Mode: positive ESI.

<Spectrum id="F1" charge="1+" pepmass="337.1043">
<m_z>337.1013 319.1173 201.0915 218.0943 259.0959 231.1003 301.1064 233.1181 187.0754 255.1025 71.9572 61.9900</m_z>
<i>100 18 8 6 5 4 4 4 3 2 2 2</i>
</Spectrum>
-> Probably not a sample metabolite as such: calcium adduct ion, CaC11H23NO8+. Confidence 0.58. Retention time: 128 s.

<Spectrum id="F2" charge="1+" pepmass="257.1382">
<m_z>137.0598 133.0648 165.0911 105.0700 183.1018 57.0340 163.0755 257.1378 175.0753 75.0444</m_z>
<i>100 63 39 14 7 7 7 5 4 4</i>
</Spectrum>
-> Tentatively 2-[4-(3-Hydroxypropyl)-2-methoxyphenoxy]-1,3-propanediol, COc1cc(CCCO)ccc1OC(CO)CO (C13H20O5, [M+H]+). Likely class: Phenol ethers. Confidence 0.65. Retention time: 128 s.
Candidates for C13H20O5 [M+H]+, with the chance of each: 2-[4-(3-Hydroxypropyl)-2-methoxyphenoxy]-1,3-propanediol, COc1cc(CCCO)ccc1OC(CO)CO 65% | something else 35%
Peaks: 57.0340: C3H5O+ | 75.0444: C3H7O2+ | 105.0700: C8H9+ | 133.0648: C9H9O+ | 137.0598: C8H9O2+ | 163.0755: C10H11O2+ | 165.0911: C10H13O2+ | 175.0753: C11H11O2+ | 183.1018: C10H15O3+ | 257.1378: C13H21O5+ (precursor)

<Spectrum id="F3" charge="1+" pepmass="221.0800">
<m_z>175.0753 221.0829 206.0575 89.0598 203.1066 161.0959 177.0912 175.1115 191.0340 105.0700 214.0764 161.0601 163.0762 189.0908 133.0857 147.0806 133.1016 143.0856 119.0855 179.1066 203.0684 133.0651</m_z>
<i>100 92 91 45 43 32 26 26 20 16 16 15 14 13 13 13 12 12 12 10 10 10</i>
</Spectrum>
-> Neutral losses: CO2 to 177.0912, CH2O2 to 175.0753, C2H4O2 to 161.0601, C2H2O3 to 147.0806. Tentative formulas, best first: C12H13O4+ 0.87. If right, neutral C12H12O4, [M+H]+. Assuming C12H13O4+: main product ions: 191.0340 C10H7O4+, 177.0912 C11H13O2+, 175.0753 C11H11O2+, 163.0762 C10H11O2+, 161.0601 C10H9O2+, 147.0806 C10H11O+, 143.0856 C11H11+, 133.1016 C10H13+, 133.0651 C9H9O+, 119.0855 C9H11+, 105.0700 C8H9+, 89.0598 C4H9O2+. Retention time: 126 s.

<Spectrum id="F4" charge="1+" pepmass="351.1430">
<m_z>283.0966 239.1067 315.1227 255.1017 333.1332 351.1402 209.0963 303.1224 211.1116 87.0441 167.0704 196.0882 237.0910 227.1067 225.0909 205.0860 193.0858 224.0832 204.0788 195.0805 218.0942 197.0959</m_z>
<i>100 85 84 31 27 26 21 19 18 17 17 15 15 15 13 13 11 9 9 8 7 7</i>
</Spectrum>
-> Neutral losses: H2O to 333.1332, 2 H2O to 315.1227, C6H10O4 to 205.0860. Tentative formulas, best first: C18H23O7+ 0.90. If right, neutral C18H22O7, [M+H]+. Assuming C18H23O7+: main product ions: 333.1332 C18H21O6+, 315.1227 C18H19O5+, 303.1224 C17H19O5+, 283.0966 C17H15O4+, 255.1017 C16H15O3+, 239.1067 C16H15O2+, 237.0910 C16H13O2+, 227.1067 C15H15O2+, 225.0909 C15H13O2+, 211.1116 C15H15O+, 209.0963 C15H13O+, 205.0860 C12H13O3+, 197.0959 C14H13O+, 193.0858 C11H13O3+, 167.0704 C9H11O3+, 87.0441 C4H7O2+. Retention time: 131 s.

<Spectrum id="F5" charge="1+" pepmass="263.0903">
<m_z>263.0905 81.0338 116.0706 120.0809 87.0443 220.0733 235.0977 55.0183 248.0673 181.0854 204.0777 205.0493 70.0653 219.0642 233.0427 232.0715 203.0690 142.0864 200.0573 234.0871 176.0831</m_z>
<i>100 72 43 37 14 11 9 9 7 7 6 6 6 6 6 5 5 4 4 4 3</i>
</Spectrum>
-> Small ions: 142.0864 C7H12NO2+, 120.0809 C8H10N+, 116.0706 C5H10NO2+, 87.0443 C4H7O2+, 81.0338 C5H5O+, 70.0653 C4H8N+, 55.0183 C3H3O+. Retention time: 117 s.

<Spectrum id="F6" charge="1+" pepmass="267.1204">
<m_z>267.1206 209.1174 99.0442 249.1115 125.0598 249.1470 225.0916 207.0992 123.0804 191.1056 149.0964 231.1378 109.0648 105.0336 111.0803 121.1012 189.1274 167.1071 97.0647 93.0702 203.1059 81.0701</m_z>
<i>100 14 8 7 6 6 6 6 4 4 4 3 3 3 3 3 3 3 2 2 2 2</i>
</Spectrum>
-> C12H20NaO5+; most likely C12H20O5 as [M+Na]+. No structure assigned. Confidence 0.78. Retention time: 130 s.
Peaks: 81.0701: C6H9+ | 93.0702: C7H9+ | 97.0647: C6H9O+ | 99.0442: C5H7O2+ | 105.0336: C7H5O+ | 109.0648: C7H9O+ | 111.0803: C7H11O+ | 121.1012: C9H13+ | 123.0804: C8H11O+ | 125.0598: C7H9O2+ | 149.0964: C10H13O+ | 167.1071: C10H15O2+ | 207.0992: C10H16NaO3+ | 209.1174: C12H17O3+ | 267.1206: C12H20NaO5+ (precursor)

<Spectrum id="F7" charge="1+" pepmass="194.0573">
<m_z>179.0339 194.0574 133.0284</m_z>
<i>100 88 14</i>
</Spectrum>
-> Probably not a sample metabolite as such: calcium adduct ion, CaC4H14N2O4+. Confidence 0.63. Retention time: 120 s.

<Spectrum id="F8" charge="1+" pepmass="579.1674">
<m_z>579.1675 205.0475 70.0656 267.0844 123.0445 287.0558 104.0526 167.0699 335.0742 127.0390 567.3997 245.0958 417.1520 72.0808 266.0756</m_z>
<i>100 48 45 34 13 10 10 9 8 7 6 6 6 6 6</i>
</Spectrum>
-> Small ions: 127.0390 C6H7O3+, 123.0445 C7H7O2+, 72.0808 C4H10N+, 70.0656 C4H8N+. Retention time: 137 s.

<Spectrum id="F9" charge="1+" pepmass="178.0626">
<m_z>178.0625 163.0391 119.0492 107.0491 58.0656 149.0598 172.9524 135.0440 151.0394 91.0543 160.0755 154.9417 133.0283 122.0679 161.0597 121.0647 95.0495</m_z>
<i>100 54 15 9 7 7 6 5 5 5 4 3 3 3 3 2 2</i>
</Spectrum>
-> Probably not a sample metabolite as such: calcium adduct ion, CaC4H14N2O3+. Confidence 0.57. Retention time: 120 s.

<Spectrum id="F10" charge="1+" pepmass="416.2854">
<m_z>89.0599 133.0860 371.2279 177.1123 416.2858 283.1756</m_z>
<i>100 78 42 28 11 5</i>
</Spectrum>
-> C18H42NO9+; most likely C18H38O9 as [M+NH4]+. No structure assigned. Likely class: Organooxygen compounds. Confidence 0.84. Retention time: 139 s.
Candidates for C18H38O9 [M+NH4]+, with the chance of each: 3,6,9,12,15,18,21,24-octaoxahexacosan-1-ol, CCOCCOCCOCCOCCOCCOCCOCCOCCO 41% | something else 59%
Peaks: 89.0599: C4H9O2+ | 133.0860: C6H13O3+ | 177.1123: C8H17O4+ | 283.1756: C12H27O7+ | 371.2279: C16H35O9+ | 416.2858: C18H42NO9+ (precursor)

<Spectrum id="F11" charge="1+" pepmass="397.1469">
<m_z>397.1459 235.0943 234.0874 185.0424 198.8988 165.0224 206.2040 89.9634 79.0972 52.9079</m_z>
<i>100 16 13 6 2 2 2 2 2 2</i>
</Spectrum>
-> [M+Na]+ of C17H26O9; a weak lead is Dihydrosyringin, COc1cc(CCCO)cc(OC)c1OC1OC(CO)C(O)C(O)C1O or something close to it. Confidence 0.51. Retention time: 115 s.
Candidates for C17H26O9 [M+Na]+, with the chance of each: Dihydrosyringin, COc1cc(CCCO)cc(OC)c1OC1OC(CO)C(O)C(O)C1O 51% | something else 49%
Peaks: 185.0424: C6H10NaO5+ | 234.0874: C11H15NaO4+• | 235.0943: C11H16NaO4+ | 397.1459: C17H26NaO9+ (precursor)

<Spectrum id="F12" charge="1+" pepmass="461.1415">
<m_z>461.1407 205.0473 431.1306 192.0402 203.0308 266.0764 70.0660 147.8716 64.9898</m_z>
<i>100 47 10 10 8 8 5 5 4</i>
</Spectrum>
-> Neutral losses: CH2O to 431.1306. Retention time: 139 s.

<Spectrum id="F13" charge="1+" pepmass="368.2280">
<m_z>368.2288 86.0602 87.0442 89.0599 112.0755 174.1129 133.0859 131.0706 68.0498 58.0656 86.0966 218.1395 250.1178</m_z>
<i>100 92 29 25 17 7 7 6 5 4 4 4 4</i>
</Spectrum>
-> Tentative composition C16H34NO8+. Confidence 0.64. Retention time: 130 s.
Candidates for C16H33NO8 [M+H]+, with the chance of each: NCCCC(=O)OCCOCCOCCOCCOCCOCCO 23% | CC(=O)NCCOCCOCCOCCOCCOCCOCCO (in silico) 5% | something else 72%
Peaks: 58.0656: C3H8N+ | 68.0498: C4H6N+ | 86.0602: C4H8NO+ | 86.0966: C5H12N+ | 87.0442: C4H7O2+ | 89.0599: C4H9O2+ | 112.0755: C6H10NO+ | 131.0706: C6H11O3+ | 133.0859: C6H13O3+ | 174.1129: C8H16NO3+ | 218.1395: C10H20NO4+ | 368.2288: C16H34NO8+ (precursor)

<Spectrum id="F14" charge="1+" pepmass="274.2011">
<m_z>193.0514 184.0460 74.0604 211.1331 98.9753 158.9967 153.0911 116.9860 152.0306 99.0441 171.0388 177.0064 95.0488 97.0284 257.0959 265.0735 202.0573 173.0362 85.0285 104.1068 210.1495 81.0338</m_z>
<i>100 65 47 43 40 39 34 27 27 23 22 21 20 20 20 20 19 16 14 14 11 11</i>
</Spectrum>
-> The ion is C14H28NO4+. A better scan would help confirm this. Much of the strong signal is not assigned to this ion. Retention time: 127 s.

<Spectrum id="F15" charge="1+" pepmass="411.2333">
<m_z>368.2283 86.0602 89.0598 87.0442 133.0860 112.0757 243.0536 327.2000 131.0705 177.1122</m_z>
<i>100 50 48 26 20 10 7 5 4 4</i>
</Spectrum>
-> Neutral losses: HNCO to 368.2283. Small ions: 133.0860 C6H13O3+, 112.0757 C6H10NO+, 89.0598 C4H9O2+, 87.0442 C4H7O2+, 86.0602 C4H8NO+. Tentative formulas, best first: C17H35N2O9+ 0.34. Retention time: 131 s.

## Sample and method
Organism or sample type: Homo sapiens
Instrument: Q Exactive
Material: saliva swab
Treatment: bacteriophage therapy with antibiotics
Method: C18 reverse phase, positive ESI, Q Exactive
Extract: methanol-water (4:1)
Clinical group: Staphylococcus aureus device infection
Time: day 23
Project: Bacteriophage
MassIVE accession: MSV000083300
